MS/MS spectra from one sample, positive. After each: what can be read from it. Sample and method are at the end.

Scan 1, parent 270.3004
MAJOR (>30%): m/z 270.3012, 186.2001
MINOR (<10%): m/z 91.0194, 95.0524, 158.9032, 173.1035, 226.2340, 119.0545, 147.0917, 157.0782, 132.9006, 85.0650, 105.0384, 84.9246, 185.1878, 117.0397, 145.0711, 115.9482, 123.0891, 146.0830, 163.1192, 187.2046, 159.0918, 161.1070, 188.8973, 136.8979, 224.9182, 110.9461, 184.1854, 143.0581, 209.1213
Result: No confident match or formula. Observed at 299 s.

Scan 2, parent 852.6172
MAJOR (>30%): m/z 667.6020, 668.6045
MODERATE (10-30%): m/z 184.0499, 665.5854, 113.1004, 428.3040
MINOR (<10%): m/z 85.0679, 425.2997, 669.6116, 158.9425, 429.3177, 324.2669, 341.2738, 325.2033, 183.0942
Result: Ion formula probably C48H87NO9P+. Estimated probability 0.52. Observed at 403 s.
Fragment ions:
  324.2669 = C16H39NO3P+
  667.6020 = C45H79O3+

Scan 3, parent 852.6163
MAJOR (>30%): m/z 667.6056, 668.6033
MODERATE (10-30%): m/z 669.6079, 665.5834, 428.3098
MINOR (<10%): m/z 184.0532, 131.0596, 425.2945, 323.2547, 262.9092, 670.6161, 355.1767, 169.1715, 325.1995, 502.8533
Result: Ion formula probably C48H87NO9P+. Observed at 404 s.

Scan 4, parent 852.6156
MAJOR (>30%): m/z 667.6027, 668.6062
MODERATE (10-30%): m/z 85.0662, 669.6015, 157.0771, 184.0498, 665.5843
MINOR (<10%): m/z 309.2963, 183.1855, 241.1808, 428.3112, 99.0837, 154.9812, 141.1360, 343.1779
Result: Ion formula probably C48H87NO9P+. Estimated probability 0.52. Observed at 406 s.
Fragment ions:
  241.1808 = C14H25O3+
  667.6027 = C45H79O3+
  669.6015 = C41H81O6+

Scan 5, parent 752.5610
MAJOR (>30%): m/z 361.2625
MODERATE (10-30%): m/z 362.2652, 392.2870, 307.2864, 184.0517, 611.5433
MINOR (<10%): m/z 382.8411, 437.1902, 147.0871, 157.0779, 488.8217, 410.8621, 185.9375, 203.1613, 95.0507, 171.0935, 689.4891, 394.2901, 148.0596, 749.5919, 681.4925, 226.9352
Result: Likely the lipid PE O-38:5 (C43H78NO7P, [M+H]+). Estimated probability 0.73. Observed at 420 s.
Fragment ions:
  148.0596 = C5H10NO4+
  361.2625 = C22H35NO3+•
  689.4891 = C41H70O6P+

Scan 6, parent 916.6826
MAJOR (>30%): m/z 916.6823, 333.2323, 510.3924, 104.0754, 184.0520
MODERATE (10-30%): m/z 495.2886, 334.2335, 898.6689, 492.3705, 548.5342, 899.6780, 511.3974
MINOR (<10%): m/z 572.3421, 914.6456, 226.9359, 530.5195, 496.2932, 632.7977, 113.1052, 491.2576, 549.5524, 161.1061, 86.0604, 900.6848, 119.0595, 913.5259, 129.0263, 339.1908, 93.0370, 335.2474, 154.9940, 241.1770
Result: Neutral losses: H2O to 898.6689. By mass alone: 86.0604 C4H8NO+. Observed at 422 s.

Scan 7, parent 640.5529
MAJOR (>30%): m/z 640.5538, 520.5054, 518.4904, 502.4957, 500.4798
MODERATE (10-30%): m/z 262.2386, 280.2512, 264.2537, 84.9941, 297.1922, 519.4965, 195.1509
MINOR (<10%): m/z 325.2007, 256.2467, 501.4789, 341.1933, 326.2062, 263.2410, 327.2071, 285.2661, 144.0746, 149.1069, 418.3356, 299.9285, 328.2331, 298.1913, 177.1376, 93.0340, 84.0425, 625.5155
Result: By mass alone: 149.1069 C9H13N2+, 93.0340 C6H5O+. Observed at 430 s.

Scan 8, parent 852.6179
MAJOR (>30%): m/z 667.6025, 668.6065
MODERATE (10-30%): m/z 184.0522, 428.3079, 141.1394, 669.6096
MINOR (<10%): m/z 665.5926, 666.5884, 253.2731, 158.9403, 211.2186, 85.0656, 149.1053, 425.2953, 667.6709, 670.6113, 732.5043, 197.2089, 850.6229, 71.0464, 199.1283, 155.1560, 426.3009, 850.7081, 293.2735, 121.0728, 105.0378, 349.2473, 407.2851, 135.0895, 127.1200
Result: Ion formula probably C48H87NO9P+. Estimated probability 0.52. Observed at 438 s.
Fragment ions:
  85.0656 = C5H9O+
  667.6025 = C45H79O3+

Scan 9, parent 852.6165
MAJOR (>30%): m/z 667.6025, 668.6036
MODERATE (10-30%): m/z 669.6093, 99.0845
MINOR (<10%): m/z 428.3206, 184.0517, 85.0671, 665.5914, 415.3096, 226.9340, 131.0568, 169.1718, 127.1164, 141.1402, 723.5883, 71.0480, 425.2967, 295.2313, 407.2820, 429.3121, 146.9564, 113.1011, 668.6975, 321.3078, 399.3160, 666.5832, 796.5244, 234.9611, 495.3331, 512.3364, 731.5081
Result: Ion formula probably C48H87NO9P+. Estimated probability 0.52. Observed at 440 s.
Fragment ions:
  667.6025 = C45H79O3+

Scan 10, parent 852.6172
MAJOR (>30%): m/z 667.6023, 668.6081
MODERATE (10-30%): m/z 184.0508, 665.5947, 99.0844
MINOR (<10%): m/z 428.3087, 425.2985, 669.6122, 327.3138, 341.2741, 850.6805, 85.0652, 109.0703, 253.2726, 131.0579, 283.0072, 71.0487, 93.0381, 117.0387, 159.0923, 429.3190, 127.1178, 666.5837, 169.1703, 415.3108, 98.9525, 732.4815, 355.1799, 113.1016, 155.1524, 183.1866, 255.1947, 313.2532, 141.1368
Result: Ion formula probably C48H87NO9P+. Estimated probability 0.52. Observed at 443 s.
Fragment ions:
  85.0652 = C5H9O+
  667.6023 = C45H79O3+

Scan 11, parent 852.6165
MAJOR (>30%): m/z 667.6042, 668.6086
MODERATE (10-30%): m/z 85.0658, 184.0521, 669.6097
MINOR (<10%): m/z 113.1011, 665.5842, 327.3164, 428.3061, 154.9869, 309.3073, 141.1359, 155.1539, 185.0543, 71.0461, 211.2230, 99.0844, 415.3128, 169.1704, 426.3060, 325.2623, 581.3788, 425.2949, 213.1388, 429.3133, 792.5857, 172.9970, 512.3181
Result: Ion formula probably C48H87NO9P+. Estimated probability 0.52. Observed at 444 s.
Fragment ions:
  85.0658 = C5H9O+
  667.6042 = C45H79O3+

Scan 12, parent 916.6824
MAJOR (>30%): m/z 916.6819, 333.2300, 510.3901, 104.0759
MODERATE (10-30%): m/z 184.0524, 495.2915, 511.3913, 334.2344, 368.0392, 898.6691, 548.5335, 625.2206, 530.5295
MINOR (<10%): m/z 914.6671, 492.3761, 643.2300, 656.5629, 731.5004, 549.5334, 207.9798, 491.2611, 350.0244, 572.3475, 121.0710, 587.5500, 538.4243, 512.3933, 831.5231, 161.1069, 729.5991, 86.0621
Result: Neutral losses: H2O to 898.6691. By mass alone: 161.1069 C10H13N2+. Observed at 452 s.

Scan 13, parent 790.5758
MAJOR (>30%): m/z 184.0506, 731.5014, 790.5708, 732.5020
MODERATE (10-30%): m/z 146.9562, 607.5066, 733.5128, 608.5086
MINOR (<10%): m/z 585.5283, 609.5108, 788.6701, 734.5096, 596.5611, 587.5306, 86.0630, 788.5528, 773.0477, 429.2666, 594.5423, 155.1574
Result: Ion formula probably C46H81NO7P+. This spectrum alone may not be enough to confirm it. Observed at 460 s.

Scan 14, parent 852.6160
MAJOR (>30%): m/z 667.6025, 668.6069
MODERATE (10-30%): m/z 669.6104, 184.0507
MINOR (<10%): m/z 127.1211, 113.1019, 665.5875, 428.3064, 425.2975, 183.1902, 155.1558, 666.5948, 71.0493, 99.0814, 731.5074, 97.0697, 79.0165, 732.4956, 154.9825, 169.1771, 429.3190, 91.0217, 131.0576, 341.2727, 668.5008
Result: Ion formula probably C48H87NO9P+. Estimated probability 0.52. Observed at 474 s.
Fragment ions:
  665.5875 = C45H77O3+
  667.6025 = C45H79O3+

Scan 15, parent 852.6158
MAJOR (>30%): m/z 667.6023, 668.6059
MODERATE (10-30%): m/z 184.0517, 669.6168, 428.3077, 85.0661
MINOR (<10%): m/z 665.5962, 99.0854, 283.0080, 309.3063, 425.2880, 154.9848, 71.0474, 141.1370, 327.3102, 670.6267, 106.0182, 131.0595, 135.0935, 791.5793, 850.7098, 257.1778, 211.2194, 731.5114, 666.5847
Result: Ion formula probably C48H87NO9P+. Estimated probability 0.52. Observed at 475 s.
Fragment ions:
  667.6023 = C45H79O3+
  669.6168 = C45H81O3+

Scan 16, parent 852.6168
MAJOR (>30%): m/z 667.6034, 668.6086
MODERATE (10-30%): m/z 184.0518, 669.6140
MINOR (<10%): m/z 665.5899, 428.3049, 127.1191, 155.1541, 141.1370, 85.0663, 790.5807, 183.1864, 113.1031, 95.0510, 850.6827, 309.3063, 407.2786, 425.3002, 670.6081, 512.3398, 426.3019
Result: Ion formula probably C48H87NO9P+. Estimated probability 0.52. Observed at 477 s.
Fragment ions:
  667.6034 = C45H79O3+

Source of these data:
MS platform: maXis
Run details: method: C18 reverse phase, ESI positive, maXis; run type: blank
Data set: Sarcophyton coral samples from Palau
Keywords: coral
Repository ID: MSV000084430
